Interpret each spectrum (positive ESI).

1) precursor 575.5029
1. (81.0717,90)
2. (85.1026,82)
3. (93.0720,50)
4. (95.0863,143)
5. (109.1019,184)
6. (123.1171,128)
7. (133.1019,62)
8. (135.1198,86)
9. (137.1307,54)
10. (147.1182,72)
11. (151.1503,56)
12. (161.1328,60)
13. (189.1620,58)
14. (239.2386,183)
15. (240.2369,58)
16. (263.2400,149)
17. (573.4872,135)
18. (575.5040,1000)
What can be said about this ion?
Tentative composition C37H67O4+. The call may need more than this one scan. Retention time: 598 s.

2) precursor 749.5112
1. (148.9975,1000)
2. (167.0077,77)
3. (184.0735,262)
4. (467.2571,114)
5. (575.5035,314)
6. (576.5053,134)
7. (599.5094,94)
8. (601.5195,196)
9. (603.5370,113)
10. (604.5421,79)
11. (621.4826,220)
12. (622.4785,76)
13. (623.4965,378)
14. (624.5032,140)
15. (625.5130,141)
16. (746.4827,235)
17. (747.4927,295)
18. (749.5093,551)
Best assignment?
Tentative composition C41H75NaO8P+. This scan alone may not settle the call. Retention time: 574 s.
Fragment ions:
148.9975 = C2H7NaO4P+
167.0077 = C2H9NaO5P+
184.0735 = C9H12O4+•
467.2571 = C25H40O6P+
601.5195 = C39H69O4+
603.5370 = C39H71O4+
749.5093 = precursor
Candidates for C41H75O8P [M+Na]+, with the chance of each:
CCCCCC=CCC=CCCCCCCCC(=O)OC(COC(=O)CCCCCCCC=CCCCCCCCC)COP(=O)(O)OCC, p=0.20
CCC=CCC=CCC=CCCCCCCCCCC(=O)OC(COC(=O)CCCCCCCCCCCCCCC)COP(=O)(O)OCC, p=0.11
other, p=0.69

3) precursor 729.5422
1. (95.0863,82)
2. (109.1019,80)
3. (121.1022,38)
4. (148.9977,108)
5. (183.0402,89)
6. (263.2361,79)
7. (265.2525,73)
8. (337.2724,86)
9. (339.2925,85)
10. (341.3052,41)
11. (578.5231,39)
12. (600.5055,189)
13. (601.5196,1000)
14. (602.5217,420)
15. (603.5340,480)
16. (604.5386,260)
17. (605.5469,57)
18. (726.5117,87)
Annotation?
Tentatively CCCCCC=CCC=CCCCCCCCC(=O)OC(COC(=O)CCCCCCCCCCCCCCCCC)COP(=O)(O)OCC or a related isomer (C41H77O8P, [M+H]+). Retention time: 600 s.
Fragment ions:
95.0863 = C7H11+
109.1019 = C8H13+
263.2361 = C18H31O+
265.2525 = C18H33O+
341.3052 = C21H41O3+
601.5196 = C39H69O4+
603.5340 = C39H71O4+
Candidates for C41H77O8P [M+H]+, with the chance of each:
CCCCCC=CCC=CCCCCCCCC(=O)OC(COC(=O)CCCCCCCCCCCCCCCCC)COP(=O)(O)OCC, p=0.62
other, p=0.38

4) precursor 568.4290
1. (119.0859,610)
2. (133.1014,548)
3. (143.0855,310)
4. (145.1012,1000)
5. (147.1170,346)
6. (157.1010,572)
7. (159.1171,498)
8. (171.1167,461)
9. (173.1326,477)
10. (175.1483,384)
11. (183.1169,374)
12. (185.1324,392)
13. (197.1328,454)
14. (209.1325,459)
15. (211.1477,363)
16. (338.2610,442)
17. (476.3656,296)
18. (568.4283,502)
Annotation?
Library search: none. No confident formula. Small ions: 173.1326 C13H17+, 171.1167 C13H15+, 159.1171 C12H15+, 157.1010 C12H13+, 147.1170 C11H15+, 145.1012 C11H13+, 143.0855 C11H11+, 133.1014 C10H13+, 119.0859 C9H11+. Retention time: 581 s.

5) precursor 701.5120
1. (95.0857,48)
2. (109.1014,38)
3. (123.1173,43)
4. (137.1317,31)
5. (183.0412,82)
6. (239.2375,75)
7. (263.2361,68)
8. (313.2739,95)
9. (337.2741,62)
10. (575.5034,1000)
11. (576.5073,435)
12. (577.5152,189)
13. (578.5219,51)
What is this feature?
Tentatively 1-palmitoyl-2-linoleoyl-glycero-3-phosphoethanol, CCCCCC=CCC=CCCCCCCCC(=O)OC(COC(=O)CCCCCCCCCCCCCCC)COP(=O)(O)OCC or a related isomer (C39H73O8P, [M+H]+). Class: Glycerophospholipids. Retention time: 618 s.
Fragment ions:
95.0857 = C7H11+
123.1173 = C9H15+
183.0412 = C5H12O5P+
239.2375 = C16H31O+
263.2361 = C18H31O+
313.2739 = C19H37O3+
337.2741 = C21H37O3+
575.5034 = C37H67O4+
Candidates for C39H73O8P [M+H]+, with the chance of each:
1-palmitoyl-2-linoleoyl-glycero-3-phosphoethanol, CCCCCC=CCC=CCCCCCCCC(=O)OC(COC(=O)CCCCCCCCCCCCCCC)COP(=O)(O)OCC, p=0.56
CCCCCC=CCC=CCCCCCCCC(=O)OCC(COP(=O)(O)OCC)OC(=O)CCCCCCCCCCCCCCC, p=0.13
CCCCCC=CCC=CCCCCCCCC(=O)OC(COC(=O)C(C)CCCCCCCCCCCCC)COP(=O)(O)OCC, p=0.03
other, p=0.28

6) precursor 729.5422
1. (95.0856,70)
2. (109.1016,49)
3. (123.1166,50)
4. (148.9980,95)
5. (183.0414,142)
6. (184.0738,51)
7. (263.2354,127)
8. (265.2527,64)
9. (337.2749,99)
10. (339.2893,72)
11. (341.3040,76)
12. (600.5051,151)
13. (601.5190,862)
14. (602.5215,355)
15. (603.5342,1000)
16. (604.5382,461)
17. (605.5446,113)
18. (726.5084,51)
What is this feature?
Tentatively CCCCCC=CCC=CCCCCCCCC(=O)OC(COC(=O)CCCCCCCCCCCCCCCCC)COP(=O)(O)OCC or a related isomer (C41H77O8P, [M+H]+). Retention time: 622 s.
Fragment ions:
95.0856 = C7H11+
109.1016 = C8H13+
123.1166 = C9H15+
183.0414 = C5H12O5P+
265.2527 = C18H33O+
337.2749 = C21H37O3+
339.2893 = C21H39O3+
341.3040 = C21H41O3+
601.5190 = C39H69O4+
603.5342 = C39H71O4+
Candidates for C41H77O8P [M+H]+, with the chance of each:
CCCCCC=CCC=CCCCCCCCC(=O)OC(COC(=O)CCCCCCCCCCCCCCCCC)COP(=O)(O)OCC, p=0.63
other, p=0.37

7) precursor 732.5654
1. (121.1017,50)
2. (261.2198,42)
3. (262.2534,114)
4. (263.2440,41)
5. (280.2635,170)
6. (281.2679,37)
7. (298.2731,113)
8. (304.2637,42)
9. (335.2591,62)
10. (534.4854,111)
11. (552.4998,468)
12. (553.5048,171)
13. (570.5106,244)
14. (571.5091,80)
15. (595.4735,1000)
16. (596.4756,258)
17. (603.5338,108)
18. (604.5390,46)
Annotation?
Composition C40H78NO10+; not identified further. Retention time: 582 s.
Fragment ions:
121.1017 = C9H13+
262.2534 = C18H32N+
280.2635 = C18H34NO+
298.2731 = C18H36NO2+
304.2637 = C20H34NO+
335.2591 = C21H35O3+
552.4998 = C34H66NO4+
570.5106 = C34H68NO5+
571.5091 = C38H67O3+
603.5338 = C39H71O4+

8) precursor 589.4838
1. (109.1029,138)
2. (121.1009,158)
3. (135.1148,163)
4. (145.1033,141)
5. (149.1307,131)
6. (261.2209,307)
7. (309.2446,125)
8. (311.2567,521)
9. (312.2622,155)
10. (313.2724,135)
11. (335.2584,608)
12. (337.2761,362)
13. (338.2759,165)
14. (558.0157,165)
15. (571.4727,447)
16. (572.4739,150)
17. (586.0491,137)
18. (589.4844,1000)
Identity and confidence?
C37H65O5+; most likely C37H64O5 as [M+H]+. No structure assigned. Retention time: 625 s.

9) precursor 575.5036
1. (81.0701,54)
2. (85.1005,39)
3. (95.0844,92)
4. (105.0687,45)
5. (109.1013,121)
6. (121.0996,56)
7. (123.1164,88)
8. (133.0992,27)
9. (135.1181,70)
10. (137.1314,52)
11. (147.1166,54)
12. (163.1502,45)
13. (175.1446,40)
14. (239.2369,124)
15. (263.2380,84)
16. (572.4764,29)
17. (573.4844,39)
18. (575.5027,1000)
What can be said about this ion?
Tentative composition C37H67O4+. This scan alone may not settle the call. Retention time: 627 s.
Fragment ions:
81.0701 = C6H9+
85.1005 = C6H13+
109.1013 = C8H13+
123.1164 = C9H15+
147.1166 = C11H15+
239.2369 = C16H31O+
263.2380 = C18H31O+
575.5027 = precursor

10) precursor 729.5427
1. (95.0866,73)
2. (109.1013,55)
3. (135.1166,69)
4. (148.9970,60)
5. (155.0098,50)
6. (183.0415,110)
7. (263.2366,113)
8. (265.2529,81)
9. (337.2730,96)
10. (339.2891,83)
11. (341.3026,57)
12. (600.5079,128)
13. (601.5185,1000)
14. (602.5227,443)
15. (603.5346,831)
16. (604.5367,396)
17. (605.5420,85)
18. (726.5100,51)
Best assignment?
Tentatively CCCCCC=CCC=CCCCCCCCC(=O)OC(COC(=O)CCCCCCCCCCCCCCCCC)COP(=O)(O)OCC or a related isomer (C41H77O8P, [M+H]+). Retention time: 613 s.
Fragment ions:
109.1013 = C8H13+
135.1166 = C10H15+
155.0098 = C3H8O5P+
183.0415 = C5H12O5P+
263.2366 = C18H31O+
265.2529 = C18H33O+
337.2730 = C21H37O3+
339.2891 = C21H39O3+
601.5185 = C39H69O4+
603.5346 = C39H71O4+
Candidates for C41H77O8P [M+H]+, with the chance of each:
CCCCCC=CCC=CCCCCCCCC(=O)OC(COC(=O)CCCCCCCCCCCCCCCCC)COP(=O)(O)OCC, p=0.63
other, p=0.37

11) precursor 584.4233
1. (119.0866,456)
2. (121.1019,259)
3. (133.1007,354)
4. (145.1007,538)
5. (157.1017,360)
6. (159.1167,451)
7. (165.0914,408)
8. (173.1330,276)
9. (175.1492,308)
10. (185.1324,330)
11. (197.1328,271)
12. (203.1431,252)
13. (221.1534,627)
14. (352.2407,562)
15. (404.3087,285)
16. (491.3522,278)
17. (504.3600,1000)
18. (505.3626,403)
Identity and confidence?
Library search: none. No confident formula. Small ions: 173.1330 C13H17+, 165.0914 C10H13O2+, 159.1167 C12H15+, 157.1017 C12H13+, 145.1007 C11H13+, 133.1007 C10H13+. Retention time: 564 s.

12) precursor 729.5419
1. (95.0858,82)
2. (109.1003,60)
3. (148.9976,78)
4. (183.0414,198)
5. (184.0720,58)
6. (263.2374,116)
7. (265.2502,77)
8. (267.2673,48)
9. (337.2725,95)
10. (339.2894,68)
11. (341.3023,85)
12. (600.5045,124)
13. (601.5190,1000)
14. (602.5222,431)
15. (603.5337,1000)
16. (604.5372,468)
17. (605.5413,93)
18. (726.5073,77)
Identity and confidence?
Tentatively CCCCCC=CCC=CCCCCCCCC(=O)OC(COC(=O)CCCCCCCCCCCCCCCCC)COP(=O)(O)OCC or a related isomer (C41H77O8P, [M+H]+). Retention time: 619 s.
Fragment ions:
95.0858 = C7H11+
109.1003 = C8H13+
183.0414 = C5H12O5P+
263.2374 = C18H31O+
267.2673 = C18H35O+
337.2725 = C21H37O3+
339.2894 = C21H39O3+
601.5190 = C39H69O4+
603.5337 = C39H71O4+
Candidates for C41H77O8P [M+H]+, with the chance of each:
CCCCCC=CCC=CCCCCCCCC(=O)OC(COC(=O)CCCCCCCCCCCCCCCCC)COP(=O)(O)OCC, p=0.63
other, p=0.37

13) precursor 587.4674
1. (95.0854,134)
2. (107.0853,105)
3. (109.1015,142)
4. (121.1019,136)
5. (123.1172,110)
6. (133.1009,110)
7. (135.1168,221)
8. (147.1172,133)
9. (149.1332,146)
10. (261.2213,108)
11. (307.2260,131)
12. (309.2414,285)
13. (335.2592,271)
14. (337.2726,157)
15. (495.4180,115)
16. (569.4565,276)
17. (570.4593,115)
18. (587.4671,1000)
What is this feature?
Tentative composition C37H63O5+. Retention time: 607 s.
Fragment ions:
95.0854 = C7H11+
107.0853 = C8H11+
109.1015 = C8H13+
121.1019 = C9H13+
123.1172 = C9H15+
133.1009 = C10H13+
135.1168 = C10H15+
147.1172 = C11H15+
149.1332 = C11H17+
261.2213 = C18H29O+
307.2260 = C19H31O3+
309.2414 = C19H33O3+
335.2592 = C21H35O3+
337.2726 = C21H37O3+
495.4180 = C34H55O2+ (loss of C3H8O3)
569.4565 = C37H61O4+ (loss of H2O)
587.4671 = precursor

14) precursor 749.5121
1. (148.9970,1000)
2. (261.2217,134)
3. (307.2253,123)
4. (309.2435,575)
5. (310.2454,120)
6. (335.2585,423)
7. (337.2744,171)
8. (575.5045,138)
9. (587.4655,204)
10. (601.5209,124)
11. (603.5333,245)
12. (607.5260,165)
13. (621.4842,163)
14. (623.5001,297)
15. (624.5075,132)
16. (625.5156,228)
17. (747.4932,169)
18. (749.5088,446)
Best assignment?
C41H75NaO8P+; most likely C41H75O8P as [M+Na]+. No structure assigned. Class: Glycerophospholipids. This scan alone may not settle the call. Retention time: 606 s.
Fragment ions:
148.9970 = C2H7NaO4P+
261.2217 = C18H29O+
307.2253 = C17H32NaO3+
309.2435 = C19H33O3+
335.2585 = C21H35O3+
337.2744 = C21H37O3+
575.5045 = C37H67O4+
601.5209 = C39H69O4+
607.5260 = C36H72NaO5+
625.5156 = C39H70NaO4+
749.5088 = precursor
Candidates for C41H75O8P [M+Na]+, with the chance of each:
CCCCCC=CCC=CCCCCCCCC(=O)OC(COC(=O)CCCCCCCC=CCCCCCCCC)COP(=O)(O)OCC, p=0.30
CCC=CCC=CCC=CCCCCCCCCCC(=O)OC(COC(=O)CCCCCCCCCCCCCCC)COP(=O)(O)OCC, p=0.07
CCCC=CCC=CCCCCCCCC(=O)OC(COC(=O)CCCCCCCCCC=CCCCCCCCC)COP(=O)(O)OCC, p=0.03
other, p=0.60

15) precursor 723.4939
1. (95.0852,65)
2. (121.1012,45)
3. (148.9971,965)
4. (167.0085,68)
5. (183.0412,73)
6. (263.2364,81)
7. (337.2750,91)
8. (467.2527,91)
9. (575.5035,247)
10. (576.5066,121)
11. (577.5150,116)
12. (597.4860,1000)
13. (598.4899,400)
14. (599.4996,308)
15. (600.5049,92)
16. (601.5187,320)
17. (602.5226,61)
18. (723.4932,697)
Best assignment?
Tentative composition C41H72O8P+. This scan alone may not settle the call. Retention time: 595 s.

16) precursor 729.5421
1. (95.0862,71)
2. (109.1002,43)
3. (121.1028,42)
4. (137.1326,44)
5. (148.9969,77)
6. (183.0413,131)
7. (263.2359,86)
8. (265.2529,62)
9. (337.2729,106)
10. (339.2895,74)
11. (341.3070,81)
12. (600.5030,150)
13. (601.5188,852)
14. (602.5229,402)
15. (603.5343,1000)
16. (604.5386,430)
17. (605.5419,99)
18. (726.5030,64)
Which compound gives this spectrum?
Tentatively CCCCCC=CCC=CCCCCCCCC(=O)OC(COC(=O)CCCCCCCCCCCCCCCCC)COP(=O)(O)OCC or a related isomer (C41H77O8P, [M+H]+). Retention time: 624 s.
Fragment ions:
95.0862 = C7H11+
137.1326 = C10H17+
183.0413 = C5H12O5P+
263.2359 = C18H31O+
265.2529 = C18H33O+
337.2729 = C21H37O3+
339.2895 = C21H39O3+
601.5188 = C39H69O4+
603.5343 = C39H71O4+
Candidates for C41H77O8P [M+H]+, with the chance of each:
CCCCCC=CCC=CCCCCCCCC(=O)OC(COC(=O)CCCCCCCCCCCCCCCCC)COP(=O)(O)OCC, p=0.63
other, p=0.37

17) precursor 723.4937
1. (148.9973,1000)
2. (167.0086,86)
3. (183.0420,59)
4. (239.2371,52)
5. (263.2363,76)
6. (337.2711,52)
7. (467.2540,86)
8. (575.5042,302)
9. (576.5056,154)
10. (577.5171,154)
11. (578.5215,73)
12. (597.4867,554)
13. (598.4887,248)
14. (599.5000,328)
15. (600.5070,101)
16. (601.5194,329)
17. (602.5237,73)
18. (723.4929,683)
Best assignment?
C39H73NaO8P+; most likely C39H73O8P as [M+Na]+. No structure assigned. This scan alone may not settle the call. Retention time: 560 s.
Fragment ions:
148.9973 = C2H7NaO4P+
167.0086 = C2H9NaO5P+
239.2371 = C16H31O+
263.2363 = C18H31O+
337.2711 = C19H38NaO3+
467.2540 = C23H41NaO6P+
575.5042 = C37H67O4+
599.5000 = C37H68NaO4+
723.4929 = precursor
Candidates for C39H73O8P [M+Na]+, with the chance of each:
1-palmitoyl-2-linoleoyl-glycero-3-phosphoethanol, CCCCCC=CCC=CCCCCCCCC(=O)OC(COC(=O)CCCCCCCCCCCCCCC)COP(=O)(O)OCC, p=0.22
CCCCCC=CCC=CCCCCCCCC(=O)OCC(COP(=O)(O)OCC)OC(=O)CCCCCCCCCCCCCCC, p=0.07
CCCCCCC=CCC=CCCCCCCCC(=O)OC(COC(=O)CCCCCCCCCCCCCC)COP(=O)(O)OCC, p=0.04
CCCCCC=CCC=CCCCCCCCC(=O)OC(COC(=O)C(C)CCCCCCCCCCCCC)COP(=O)(O)OCC, p=0.04
other, p=0.63

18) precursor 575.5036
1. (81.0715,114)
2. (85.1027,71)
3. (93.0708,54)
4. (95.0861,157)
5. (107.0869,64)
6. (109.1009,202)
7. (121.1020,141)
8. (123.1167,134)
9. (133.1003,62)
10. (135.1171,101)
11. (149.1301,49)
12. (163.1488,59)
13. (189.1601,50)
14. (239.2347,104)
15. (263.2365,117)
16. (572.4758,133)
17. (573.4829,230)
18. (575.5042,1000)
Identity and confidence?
Tentative composition C37H67O4+. The call may need more than this one scan. Retention time: 567 s.
Fragment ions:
93.0708 = C7H9+
95.0861 = C7H11+
109.1009 = C8H13+
121.1020 = C9H13+
123.1167 = C9H15+
133.1003 = C10H13+
135.1171 = C10H15+
163.1488 = C12H19+
263.2365 = C18H31O+
575.5042 = precursor

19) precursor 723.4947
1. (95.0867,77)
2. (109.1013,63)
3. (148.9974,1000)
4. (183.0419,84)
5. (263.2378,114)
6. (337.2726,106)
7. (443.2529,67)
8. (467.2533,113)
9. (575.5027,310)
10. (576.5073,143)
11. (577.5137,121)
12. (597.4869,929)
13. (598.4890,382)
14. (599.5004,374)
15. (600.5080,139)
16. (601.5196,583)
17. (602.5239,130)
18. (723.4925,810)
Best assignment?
C39H73NaO8P+; most likely C39H73O8P as [M+Na]+. No structure assigned. Class: Glycerophospholipids. Retention time: 627 s.
Fragment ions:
109.1013 = C8H13+
148.9974 = C2H7NaO4P+
263.2378 = C18H31O+
443.2529 = C21H41NaO6P+
467.2533 = C23H41NaO6P+
599.5004 = C37H68NaO4+
723.4925 = precursor
Candidates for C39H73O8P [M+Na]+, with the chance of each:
1-palmitoyl-2-linoleoyl-glycero-3-phosphoethanol, CCCCCC=CCC=CCCCCCCCC(=O)OC(COC(=O)CCCCCCCCCCCCCCC)COP(=O)(O)OCC, p=0.30
CCCCCC=CCC=CCCCCCCCC(=O)OCC(COP(=O)(O)OCC)OC(=O)CCCCCCCCCCCCCCC, p=0.10
CCCCCCC=CCC=CCCCCCCCC(=O)OC(COC(=O)CCCCCCCCCCCCCC)COP(=O)(O)OCC, p=0.06
CCCCCC=CCC=CCCCCCCCC(=O)OC(COC(=O)C(C)CCCCCCCCCCCCC)COP(=O)(O)OCC, p=0.05
CCCCCC=CCC=CCCCCCCCCCC(=O)OC(COC(=O)CCCCCCCCCCCCC)COP(=O)(O)OCC, p=0.03
other, p=0.46

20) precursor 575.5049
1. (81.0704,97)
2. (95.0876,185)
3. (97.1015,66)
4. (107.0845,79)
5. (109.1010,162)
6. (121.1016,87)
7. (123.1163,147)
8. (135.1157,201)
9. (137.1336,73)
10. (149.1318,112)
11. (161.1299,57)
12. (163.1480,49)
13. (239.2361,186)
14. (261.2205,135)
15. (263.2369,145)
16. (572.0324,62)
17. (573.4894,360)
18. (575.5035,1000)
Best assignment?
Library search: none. No confident formula. Small ions: 163.1480 C12H19+, 123.1163 C9H15+, 121.1016 C9H13+, 109.1010 C8H13+, 97.1015 C7H13+, 81.0704 C6H9+. Retention time: 617 s.

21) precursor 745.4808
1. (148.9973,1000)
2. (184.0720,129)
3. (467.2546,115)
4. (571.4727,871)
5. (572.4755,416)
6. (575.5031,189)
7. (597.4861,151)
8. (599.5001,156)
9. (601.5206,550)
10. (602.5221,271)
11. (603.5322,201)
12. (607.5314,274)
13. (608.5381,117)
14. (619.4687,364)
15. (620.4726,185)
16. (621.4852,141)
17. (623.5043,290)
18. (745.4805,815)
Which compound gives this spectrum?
Tentative composition C41H71NaO8P+. Retention time: 601 s.
Fragment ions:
148.9973 = C2H7NaO4P+
571.4727 = C37H63O4+
599.5001 = C37H68NaO4+
601.5206 = C39H69O4+
607.5314 = C38H71O5+
621.4852 = C39H66NaO4+
745.4805 = precursor
Candidates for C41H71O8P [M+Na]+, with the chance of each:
CCC=CCC=CCC=CCCCCCCCC(=O)OC(COC(=O)CCCCCCCC=CCC=CCCCCC)COP(=O)(O)OCC, p=0.30
other, p=0.70

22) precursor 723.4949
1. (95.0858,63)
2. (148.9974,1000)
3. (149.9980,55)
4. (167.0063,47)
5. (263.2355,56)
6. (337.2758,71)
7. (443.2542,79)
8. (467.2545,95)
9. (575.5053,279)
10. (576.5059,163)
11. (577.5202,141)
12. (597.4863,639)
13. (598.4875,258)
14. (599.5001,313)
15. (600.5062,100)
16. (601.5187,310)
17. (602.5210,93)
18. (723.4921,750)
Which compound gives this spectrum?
C39H73NaO8P+; most likely C39H73O8P as [M+Na]+. No structure assigned. Class: Glycerophospholipids. Retention time: 564 s.
Fragment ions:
95.0858 = C7H11+
148.9974 = C2H7NaO4P+
263.2355 = C16H32NaO+
467.2545 = C23H41NaO6P+
575.5053 = C37H67O4+
577.5202 = C37H69O4+
599.5001 = C37H68NaO4+
601.5187 = C37H70NaO4+
723.4921 = precursor
Candidates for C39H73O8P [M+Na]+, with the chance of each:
1-palmitoyl-2-linoleoyl-glycero-3-phosphoethanol, CCCCCC=CCC=CCCCCCCCC(=O)OC(COC(=O)CCCCCCCCCCCCCCC)COP(=O)(O)OCC, p=0.30
CCCCCC=CCC=CCCCCCCCC(=O)OCC(COP(=O)(O)OCC)OC(=O)CCCCCCCCCCCCCCC, p=0.10
CCCCCCC=CCC=CCCCCCCCC(=O)OC(COC(=O)CCCCCCCCCCCCCC)COP(=O)(O)OCC, p=0.06
CCCCCC=CCC=CCCCCCCCC(=O)OC(COC(=O)C(C)CCCCCCCCCCCCC)COP(=O)(O)OCC, p=0.05
CCCCCC=CCC=CCCCCCCCCCC(=O)OC(COC(=O)CCCCCCCCCCCCC)COP(=O)(O)OCC, p=0.03
other, p=0.46

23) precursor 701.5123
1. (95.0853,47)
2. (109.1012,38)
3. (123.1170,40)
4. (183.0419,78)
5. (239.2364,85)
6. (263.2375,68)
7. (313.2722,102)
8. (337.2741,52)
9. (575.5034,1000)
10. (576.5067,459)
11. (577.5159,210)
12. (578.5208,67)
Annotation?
Tentatively 1-palmitoyl-2-linoleoyl-glycero-3-phosphoethanol, CCCCCC=CCC=CCCCCCCCC(=O)OC(COC(=O)CCCCCCCCCCCCCCC)COP(=O)(O)OCC or a related isomer (C39H73O8P, [M+H]+). Class: Glycerophospholipids. Retention time: 561 s.
Fragment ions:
95.0853 = C7H11+
123.1170 = C9H15+
183.0419 = C5H12O5P+
239.2364 = C16H31O+
263.2375 = C18H31O+
337.2741 = C21H37O3+
575.5034 = C37H67O4+
Candidates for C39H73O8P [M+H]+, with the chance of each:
1-palmitoyl-2-linoleoyl-glycero-3-phosphoethanol, CCCCCC=CCC=CCCCCCCCC(=O)OC(COC(=O)CCCCCCCCCCCCCCC)COP(=O)(O)OCC, p=0.56
CCCCCC=CCC=CCCCCCCCC(=O)OCC(COP(=O)(O)OCC)OC(=O)CCCCCCCCCCCCCCC, p=0.13
CCCCCC=CCC=CCCCCCCCC(=O)OC(COC(=O)C(C)CCCCCCCCCCCCC)COP(=O)(O)OCC, p=0.03
other, p=0.28

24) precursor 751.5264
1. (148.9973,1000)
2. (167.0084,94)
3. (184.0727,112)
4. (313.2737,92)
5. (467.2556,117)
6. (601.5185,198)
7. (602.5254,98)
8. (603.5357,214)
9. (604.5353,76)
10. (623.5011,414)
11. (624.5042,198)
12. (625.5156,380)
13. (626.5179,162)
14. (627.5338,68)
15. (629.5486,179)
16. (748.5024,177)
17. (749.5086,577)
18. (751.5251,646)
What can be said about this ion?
C41H77NaO8P+; most likely C41H77O8P as [M+Na]+. No structure assigned. Class: Glycerophospholipids. Retention time: 621 s.
Fragment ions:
148.9973 = C2H7NaO4P+
167.0084 = C2H9NaO5P+
184.0727 = C9H12O4+•
313.2737 = C19H37O3+
603.5357 = C39H71O4+
627.5338 = C39H72NaO4+
629.5486 = C39H74NaO4+
751.5251 = precursor
Candidates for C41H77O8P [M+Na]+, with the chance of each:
CCCCCCCCC=CCCCCCCCC(=O)OCC(COP(=O)(O)OCC)OC(=O)CCCCCCCC=CCCCCCCCC, p=0.30
CCCCCCCCC=CCCCCCCCC(=O)OCC(COP(=O)(OC)OC)OC(=O)CCCCCCCC=CCCCCCCCC, p=0.07
other, p=0.63

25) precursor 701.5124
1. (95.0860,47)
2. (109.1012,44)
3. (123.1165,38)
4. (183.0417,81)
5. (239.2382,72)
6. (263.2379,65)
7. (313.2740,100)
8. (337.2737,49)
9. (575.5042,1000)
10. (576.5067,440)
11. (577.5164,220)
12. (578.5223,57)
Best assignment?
Tentatively 1-palmitoyl-2-linoleoyl-glycero-3-phosphoethanol, CCCCCC=CCC=CCCCCCCCC(=O)OC(COC(=O)CCCCCCCCCCCCCCC)COP(=O)(O)OCC or a related isomer (C39H73O8P, [M+H]+). Class: Glycerophospholipids. Retention time: 589 s.
Fragment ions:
95.0860 = C7H11+
109.1012 = C8H13+
183.0417 = C5H12O5P+
263.2379 = C18H31O+
313.2740 = C19H37O3+
337.2737 = C21H37O3+
575.5042 = C37H67O4+
Candidates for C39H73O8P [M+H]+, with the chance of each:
1-palmitoyl-2-linoleoyl-glycero-3-phosphoethanol, CCCCCC=CCC=CCCCCCCCC(=O)OC(COC(=O)CCCCCCCCCCCCCCC)COP(=O)(O)OCC, p=0.56
CCCCCC=CCC=CCCCCCCCC(=O)OCC(COP(=O)(O)OCC)OC(=O)CCCCCCCCCCCCCCC, p=0.13
CCCCCC=CCC=CCCCCCCCC(=O)OC(COC(=O)C(C)CCCCCCCCCCCCC)COP(=O)(O)OCC, p=0.03
other, p=0.28

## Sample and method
Source given for the study: food metagenome
MS platform: maXis
Preparation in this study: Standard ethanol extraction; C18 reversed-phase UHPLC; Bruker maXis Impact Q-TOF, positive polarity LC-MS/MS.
Study design: Untargeted metabolomics survey of many fruits, vegetables and herbs as part of the Global FoodOmics project. Each food item is extracted with ethanol and profiled by LC-MS/MS, with solvent blanks between samples.
Material: arugula
Extract: ethanol
Method: C18 RP-UHPLC, positive mode LC-MS/MS, Bruker maXis Impact
Dataset: GFOP - Food - Plate2 fruit vegetable
Keywords: Global FoodOmics, GFOP, Food, fruit, vegetable, microbiome
